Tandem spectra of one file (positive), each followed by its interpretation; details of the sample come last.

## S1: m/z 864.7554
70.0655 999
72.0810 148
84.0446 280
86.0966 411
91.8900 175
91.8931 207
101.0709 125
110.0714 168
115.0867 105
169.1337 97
By mass alone: 169.1337 C9H17N2O+, 115.0867 C5H11N2O+, 110.0714 C5H8N3+, 101.0709 C4H9N2O+, 86.0966 C5H12N+, 84.0446 C4H6NO+, 72.0810 C4H10N+, 70.0655 C4H8N+. Often a marker: 110.0714 (histidine immonium), 86.0966 (leucine or isoleucine immonium), 84.0446 (glutamate or glutamine fragment); isomers are possible. Retention 233 s.

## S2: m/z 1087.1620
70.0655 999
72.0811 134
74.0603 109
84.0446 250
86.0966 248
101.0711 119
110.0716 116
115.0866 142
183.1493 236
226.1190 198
By mass alone: 115.0866 C5H11N2O+, 110.0716 C5H8N3+, 101.0711 C4H9N2O+, 86.0966 C5H12N+, 84.0446 C4H6NO+, 74.0603 C3H8NO+, 72.0811 C4H10N+, 70.0655 C4H8N+. Often a marker: 86.0966 (leucine or isoleucine immonium), 84.0446 (glutamate or glutamine fragment), 70.0655 (proline immonium); isomers are possible. Retention 234 s.

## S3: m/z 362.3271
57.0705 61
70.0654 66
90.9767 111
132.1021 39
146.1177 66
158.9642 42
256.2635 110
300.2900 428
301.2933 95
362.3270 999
Tentatively CCCCCCCCCCCCN(CCOCCO)CCOCCO or a related isomer (C20H43NO4, [M+H]+). Retention 247 s.
Peak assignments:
- 57.0705 = C4H9+
- 70.0654 = C4H8N+
- 132.1021 = C6H14NO2+
- 146.1177 = C7H16NO2+
- 256.2635 = C16H34NO+ (loss of C4H10O3)
- 300.2900 = C18H38NO2+ (loss of C2H6O2)
- 362.3270 = C20H44NO4+ precursor
Ranked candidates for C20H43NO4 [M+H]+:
- CCCCCCCCCCCCN(CCOCCO)CCOCCO: 0.51
- something else: 0.49

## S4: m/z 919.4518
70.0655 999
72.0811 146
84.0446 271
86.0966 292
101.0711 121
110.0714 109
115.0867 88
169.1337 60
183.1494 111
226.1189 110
By mass alone: 169.1337 C9H17N2O+, 115.0867 C5H11N2O+, 110.0714 C5H8N3+, 101.0711 C4H9N2O+, 86.0966 C5H12N+, 84.0446 C4H6NO+, 72.0811 C4H10N+, 70.0655 C4H8N+. Often a marker: 86.0966 (leucine or isoleucine immonium), 84.0446 (glutamate or glutamine fragment), 70.0655 (proline immonium); isomers are possible. Retention 247 s.

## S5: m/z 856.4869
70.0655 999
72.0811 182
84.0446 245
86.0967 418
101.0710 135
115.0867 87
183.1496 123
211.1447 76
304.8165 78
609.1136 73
By mass alone: 115.0867 C5H11N2O+, 101.0710 C4H9N2O+, 86.0967 C5H12N+, 84.0446 C4H6NO+, 72.0811 C4H10N+, 70.0655 C4H8N+. Often a marker: 86.0967 (leucine or isoleucine immonium), 84.0446 (glutamate or glutamine fragment), 70.0655 (proline immonium); isomers are possible. Retention 254 s.

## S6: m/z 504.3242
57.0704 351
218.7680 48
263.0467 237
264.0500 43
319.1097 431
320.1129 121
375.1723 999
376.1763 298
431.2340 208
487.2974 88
Tentatively CC(C)(C)c1cc2c(c(C(C)(C)C)c1)OP(=O)(O)Oc1c(cc(C(C)(C)C)cc1C(C)(C)C)C2 (C29H43O4P, [M+NH4]+). Retention 411 s.
Peak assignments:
- 57.0704 = C4H9+
- 263.0467 = C13H12O4P+
- 319.1097 = C17H20O4P+ (loss of C12H27N)
- 375.1723 = C21H28O4P+ (loss of C8H19N)
- 431.2340 = C25H36O4P+ (loss of C4H11N)
- 487.2974 = C29H44O4P+ (loss of NH3)
Ranked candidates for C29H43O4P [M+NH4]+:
- CC(C)(C)c1cc2c(c(C(C)(C)C)c1)OP(=O)(O)Oc1c(cc(C(C)(C)C)cc1C(C)(C)C)C2: 0.59
- something else: 0.41

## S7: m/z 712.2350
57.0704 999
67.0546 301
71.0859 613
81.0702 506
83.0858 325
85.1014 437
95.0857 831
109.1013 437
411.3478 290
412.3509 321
By mass alone: 109.1013 C8H13+, 95.0857 C7H11+, 85.1014 C6H13+, 83.0858 C6H11+, 81.0702 C6H9+, 71.0859 C5H11+, 67.0546 C5H7+. Retention 454 s.

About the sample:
Source: Homo sapiens
MS platform: Q Exactive
Material: human milk
Keywords: Human milk, Breastmilk
Accession: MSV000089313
